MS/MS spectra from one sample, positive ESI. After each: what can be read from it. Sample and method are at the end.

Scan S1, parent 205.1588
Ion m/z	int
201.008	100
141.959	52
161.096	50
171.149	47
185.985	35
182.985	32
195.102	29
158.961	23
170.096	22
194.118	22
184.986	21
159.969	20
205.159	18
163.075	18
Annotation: The ion is C14H21O+. This scan alone may not settle the call. Much of the strong signal is not assigned to this ion.

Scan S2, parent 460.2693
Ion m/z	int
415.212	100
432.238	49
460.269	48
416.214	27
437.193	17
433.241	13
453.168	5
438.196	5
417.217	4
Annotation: Ranked ion formulas (unconfirmed): C26H38NO6+, score 0.60. If C26H38NO6+: assigned ions: 432.238 C24H34NO6+, 415.212 C24H31O6+. Losses from the precursor: C2H4 to 432.238, C2H7N to 415.212.

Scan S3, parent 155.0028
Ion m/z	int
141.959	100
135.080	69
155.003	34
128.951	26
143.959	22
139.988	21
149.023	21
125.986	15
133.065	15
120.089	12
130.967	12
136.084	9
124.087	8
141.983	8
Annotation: Reads as inorganic or metal-containing ion. Confidence 0.80.

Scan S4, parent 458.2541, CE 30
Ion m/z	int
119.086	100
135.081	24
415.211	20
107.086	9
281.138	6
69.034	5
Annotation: Ranked ion formulas (unconfirmed): C26H36NO6+, score 0.70. If C26H36NO6+: peaks explained: 281.138 C15H21O5+, 135.081 C9H11O+, 119.086 C9H11+, 107.086 C8H11+, 69.034 C4H5O+.

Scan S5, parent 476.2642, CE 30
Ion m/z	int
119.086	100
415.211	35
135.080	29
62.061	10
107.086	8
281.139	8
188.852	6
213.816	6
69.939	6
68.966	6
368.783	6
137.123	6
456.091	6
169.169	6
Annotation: Best ion formula, uncertain: C26H38NO7+. Confidence 0.57.
Peaks: 281.139 C15H21O5+ (C11H17NO2 lost); 135.080 C9H11O+; 119.086 C9H11+; 107.086 C8H11+; 62.061 C2H8NO+

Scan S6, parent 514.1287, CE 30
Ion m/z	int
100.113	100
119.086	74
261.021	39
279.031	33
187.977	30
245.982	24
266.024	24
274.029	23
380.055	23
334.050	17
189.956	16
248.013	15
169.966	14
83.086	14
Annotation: Low-mass fragments fit 119.086 C9H11+, 100.113 C6H14N+, 83.086 C6H11+.

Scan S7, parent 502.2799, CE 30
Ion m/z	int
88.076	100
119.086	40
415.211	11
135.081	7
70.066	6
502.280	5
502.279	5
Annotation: Ranked ion formulas (unconfirmed): C28H40NO7+, score 0.64. If C28H40NO7+: assigned ions: 135.081 C9H11O+, 119.086 C9H11+, 88.076 C4H10NO+, 70.066 C4H8N+.

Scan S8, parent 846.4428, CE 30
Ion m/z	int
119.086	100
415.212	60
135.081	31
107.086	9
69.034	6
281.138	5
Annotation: Low-mass fragments fit 135.081 C9H11O+, 119.086 C9H11+, 107.086 C8H11+.
